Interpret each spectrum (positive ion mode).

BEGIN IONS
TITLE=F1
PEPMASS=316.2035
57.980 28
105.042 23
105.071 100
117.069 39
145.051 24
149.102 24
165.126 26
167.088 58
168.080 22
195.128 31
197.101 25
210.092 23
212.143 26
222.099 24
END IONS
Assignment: Tentatively fendiline, CC(NCCC(c1ccccc1)c1ccccc1)c1ccccc1 (C23H25N, [M+H]+). Some main peaks are unassigned, so the spectrum may be mixed. RT 4.0 min.

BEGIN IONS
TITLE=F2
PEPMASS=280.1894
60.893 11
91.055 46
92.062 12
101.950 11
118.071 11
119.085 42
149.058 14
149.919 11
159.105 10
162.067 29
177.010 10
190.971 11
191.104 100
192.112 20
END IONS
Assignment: Ion C16H26NO3+, likely [M+H]+ of C16H25NO3; structure open. RT 3.9 min.
Peaks:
  91.055 = C7H7+ (loss of C9H19NO3)
  119.085 = C9H11+ (loss of C7H15NO3)
  149.058 = C9H9O2+ (loss of C7H17NO)
  191.104 = C12H15O2+ (loss of C4H11NO)
Possible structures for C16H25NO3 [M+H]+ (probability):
  CCC(C(=O)OCCN(CC)CCO)c1ccccc1 (in silico), p=0.11
  something else, p=0.89

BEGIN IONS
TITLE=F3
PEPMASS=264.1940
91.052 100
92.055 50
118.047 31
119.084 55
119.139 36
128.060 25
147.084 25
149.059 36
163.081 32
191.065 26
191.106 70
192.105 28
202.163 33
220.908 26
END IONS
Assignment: Best ion formula, uncertain: C16H26NO2+. Some main peaks are unassigned, so the spectrum may be mixed. RT 3.5 min.

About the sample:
Mass spectrometer: maXis
Run type: standard
Dose: 10 µM
Extract: methanol
Dataset: NIH Pharmacologically Active Library
Accession: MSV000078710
